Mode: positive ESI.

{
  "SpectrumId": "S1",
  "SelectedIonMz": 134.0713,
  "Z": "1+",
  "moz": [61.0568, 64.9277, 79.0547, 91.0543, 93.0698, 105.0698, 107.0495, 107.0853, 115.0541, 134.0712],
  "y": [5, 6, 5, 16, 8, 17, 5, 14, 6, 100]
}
C7H8N3+; most likely C7H7N3 as [M+H]+. No structure assigned. Observed at 7.1 min.

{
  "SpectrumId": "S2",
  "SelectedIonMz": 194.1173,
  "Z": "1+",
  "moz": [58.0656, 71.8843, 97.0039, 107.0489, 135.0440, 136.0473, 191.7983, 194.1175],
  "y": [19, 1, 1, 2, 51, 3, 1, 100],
  "ion": ["C3H8N+", "", "", "C7H7O+ (C4H9NO lost)", "C8H7O2+ (C3H9N lost)", "", "", "precursor"]
}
Tentatively (4-carboxyphenyl)methyl-trimethylazanium, C[N+](C)(C)Cc1ccc(C(=O)O)cc1 (C11H16NO2, [M]+). Observed at 7.2 min.
Chance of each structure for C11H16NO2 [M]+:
- (4-carboxyphenyl)methyl-trimethylazanium, C[N+](C)(C)Cc1ccc(C(=O)O)cc1 (58%)
- (3-carboxyphenyl)methyl-trimethylazanium, C[N+](C)(C)Cc1cccc(C(=O)O)c1 (6%)
- not listed (36%)

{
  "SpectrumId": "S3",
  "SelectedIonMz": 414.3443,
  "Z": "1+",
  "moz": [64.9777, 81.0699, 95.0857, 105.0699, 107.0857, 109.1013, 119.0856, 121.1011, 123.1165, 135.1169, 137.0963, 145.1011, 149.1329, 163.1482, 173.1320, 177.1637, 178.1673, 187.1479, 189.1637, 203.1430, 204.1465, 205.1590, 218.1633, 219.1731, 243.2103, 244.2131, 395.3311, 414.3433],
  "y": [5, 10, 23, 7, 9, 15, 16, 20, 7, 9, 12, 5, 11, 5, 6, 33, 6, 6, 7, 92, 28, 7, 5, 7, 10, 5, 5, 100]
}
Low-mass fragments fit 173.1320 C13H17+, 163.1482 C12H19+, 149.1329 C11H17+, 145.1011 C11H13+, 137.0963 C9H13O+, 135.1169 C10H15+, 123.1165 C9H15+, 121.1011 C9H13+, 119.0856 C9H11+, 109.1013 C8H13+, 107.0857 C8H11+, 105.0699 C8H9+, 95.0857 C7H11+, 81.0699 C6H9+. Observed at 7.2 min.

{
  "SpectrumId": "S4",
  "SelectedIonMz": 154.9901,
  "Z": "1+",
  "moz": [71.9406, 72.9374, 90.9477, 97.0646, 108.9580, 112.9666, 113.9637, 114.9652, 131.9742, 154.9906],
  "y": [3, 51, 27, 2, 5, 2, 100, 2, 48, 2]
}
Reads as inorganic or metal-containing ion. Observed at 7.3 min.

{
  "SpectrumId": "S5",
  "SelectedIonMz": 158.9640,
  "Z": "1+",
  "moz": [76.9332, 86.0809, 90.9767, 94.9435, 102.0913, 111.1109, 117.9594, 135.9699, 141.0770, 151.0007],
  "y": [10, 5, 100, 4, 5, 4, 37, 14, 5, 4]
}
Reads as inorganic or metal-containing ion. Observed at 7.5 min.

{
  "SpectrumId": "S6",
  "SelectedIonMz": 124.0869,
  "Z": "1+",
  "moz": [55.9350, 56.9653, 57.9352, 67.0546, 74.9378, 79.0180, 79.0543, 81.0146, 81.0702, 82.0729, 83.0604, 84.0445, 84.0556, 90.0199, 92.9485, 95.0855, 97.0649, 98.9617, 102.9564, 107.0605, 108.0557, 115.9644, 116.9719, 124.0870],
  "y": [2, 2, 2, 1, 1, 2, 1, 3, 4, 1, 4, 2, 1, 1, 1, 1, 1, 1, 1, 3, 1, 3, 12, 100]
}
The ion is C6H10N3+. Observed at 7.6 min.

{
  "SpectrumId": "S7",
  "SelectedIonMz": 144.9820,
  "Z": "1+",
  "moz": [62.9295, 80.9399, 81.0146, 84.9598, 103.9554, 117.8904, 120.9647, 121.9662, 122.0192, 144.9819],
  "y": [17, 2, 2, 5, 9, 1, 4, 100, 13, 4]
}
Reads as inorganic or metal-containing ion. Observed at 7.7 min.

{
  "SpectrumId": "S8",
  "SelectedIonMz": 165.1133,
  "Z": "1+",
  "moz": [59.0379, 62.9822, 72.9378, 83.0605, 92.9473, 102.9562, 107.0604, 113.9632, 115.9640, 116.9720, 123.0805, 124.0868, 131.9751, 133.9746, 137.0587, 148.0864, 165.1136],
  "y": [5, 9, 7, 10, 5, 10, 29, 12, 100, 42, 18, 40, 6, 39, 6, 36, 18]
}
Tentative composition C8H13N4+. Much of the strong signal is not assigned to this ion. Observed at 7.7 min.

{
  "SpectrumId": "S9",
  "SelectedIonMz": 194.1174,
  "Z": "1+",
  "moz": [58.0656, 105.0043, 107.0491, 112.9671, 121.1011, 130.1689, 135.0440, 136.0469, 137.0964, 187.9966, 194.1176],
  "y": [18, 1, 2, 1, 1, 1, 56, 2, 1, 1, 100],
  "ion": ["C3H8N+", "", "", "", "", "", "C8H7O2+ (C3H9N lost)", "", "", "", "precursor"]
}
Tentatively (4-carboxyphenyl)methyl-trimethylazanium, C[N+](C)(C)Cc1ccc(C(=O)O)cc1 (C11H16NO2, [M]+). Observed at 7.7 min.
Chance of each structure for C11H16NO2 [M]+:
- (4-carboxyphenyl)methyl-trimethylazanium, C[N+](C)(C)Cc1ccc(C(=O)O)cc1 (57%)
- (3-carboxyphenyl)methyl-trimethylazanium, C[N+](C)(C)Cc1cccc(C(=O)O)c1 (6%)
- not listed (37%)

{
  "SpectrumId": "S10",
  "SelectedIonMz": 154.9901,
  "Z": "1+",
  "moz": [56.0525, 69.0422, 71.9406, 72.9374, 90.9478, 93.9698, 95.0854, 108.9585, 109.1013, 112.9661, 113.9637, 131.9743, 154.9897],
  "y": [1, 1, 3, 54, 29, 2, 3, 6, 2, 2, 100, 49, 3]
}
Reads as inorganic or metal-containing ion. Observed at 7.8 min.

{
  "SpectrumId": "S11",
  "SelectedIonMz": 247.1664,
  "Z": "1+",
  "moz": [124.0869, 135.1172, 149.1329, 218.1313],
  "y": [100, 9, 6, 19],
  "ion": ["C6H10N3+", "", "", ""]
}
The ion is C12H19N6+. A better scan would help confirm this. Observed at 7.8 min.

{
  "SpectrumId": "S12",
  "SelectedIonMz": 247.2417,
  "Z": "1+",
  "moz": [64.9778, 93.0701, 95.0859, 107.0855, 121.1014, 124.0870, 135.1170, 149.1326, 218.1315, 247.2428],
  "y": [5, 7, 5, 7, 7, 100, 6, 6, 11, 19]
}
The ion is C18H31+. A better scan would help confirm this. Much of the strong signal is not assigned to this ion. Observed at 7.8 min.

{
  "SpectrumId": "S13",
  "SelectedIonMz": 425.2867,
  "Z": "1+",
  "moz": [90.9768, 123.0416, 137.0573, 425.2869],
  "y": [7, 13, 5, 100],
  "ion": ["", "C5H8NaO2+", "C6H10NaO2+", "precursor"]
}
Tentative composition C22H42NaO6+. A better scan would help confirm this. Observed at 7.9 min.
Chance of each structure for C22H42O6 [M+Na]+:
- Span 40, CCCCCCCCCCCCCCCC(=O)OCC(O)C1OCC(O)C1O (22%)
- not listed (78%)

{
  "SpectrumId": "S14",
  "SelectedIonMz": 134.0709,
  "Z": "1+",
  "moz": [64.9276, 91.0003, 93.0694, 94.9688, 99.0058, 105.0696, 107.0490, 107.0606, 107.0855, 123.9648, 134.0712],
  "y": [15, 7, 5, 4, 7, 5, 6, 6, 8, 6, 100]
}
Tentative composition C7H8N3+. A better scan would help confirm this. Observed at 7.9 min.

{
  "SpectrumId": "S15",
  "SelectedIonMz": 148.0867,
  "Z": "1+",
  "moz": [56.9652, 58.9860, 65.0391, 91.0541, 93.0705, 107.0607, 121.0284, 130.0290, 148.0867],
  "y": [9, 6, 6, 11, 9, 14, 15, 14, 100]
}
Tentative composition C8H10N3+. A better scan would help confirm this. Observed at 7.9 min.

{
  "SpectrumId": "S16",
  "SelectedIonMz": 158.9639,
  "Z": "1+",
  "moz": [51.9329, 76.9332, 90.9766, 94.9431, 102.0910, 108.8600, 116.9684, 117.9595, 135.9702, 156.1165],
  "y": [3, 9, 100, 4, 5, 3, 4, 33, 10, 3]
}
Reads as inorganic or metal-containing ion. Observed at 8.0 min.

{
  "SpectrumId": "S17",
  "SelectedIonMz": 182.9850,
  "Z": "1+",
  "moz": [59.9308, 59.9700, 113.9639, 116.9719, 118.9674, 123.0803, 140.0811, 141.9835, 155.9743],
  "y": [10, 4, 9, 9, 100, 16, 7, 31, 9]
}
Reads as inorganic or metal-containing ion. Observed at 8.1 min.

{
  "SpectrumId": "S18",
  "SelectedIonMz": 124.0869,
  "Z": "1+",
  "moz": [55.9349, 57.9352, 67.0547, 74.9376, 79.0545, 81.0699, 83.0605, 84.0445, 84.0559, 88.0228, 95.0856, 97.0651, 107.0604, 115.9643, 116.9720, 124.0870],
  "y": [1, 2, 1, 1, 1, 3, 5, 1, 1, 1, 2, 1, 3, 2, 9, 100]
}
The ion is C6H10N3+. Observed at 8.1 min.

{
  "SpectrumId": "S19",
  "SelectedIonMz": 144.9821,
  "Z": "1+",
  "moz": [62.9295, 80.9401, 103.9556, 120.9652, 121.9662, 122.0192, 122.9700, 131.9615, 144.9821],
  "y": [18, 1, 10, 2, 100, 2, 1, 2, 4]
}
Reads as inorganic or metal-containing ion. Observed at 8.2 min.

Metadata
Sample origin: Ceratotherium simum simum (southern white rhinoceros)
Acquired on: Q Exactive
Setting: zoo
Method: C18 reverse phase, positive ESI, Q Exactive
Extract: methanol-water (1:1)
Latitude and longitude as deposited: 32.88 N, 117.23 W
Health: healthy
Sex: female
Material: feces
Title: SD Zoo - Rhino fecal samples 2019
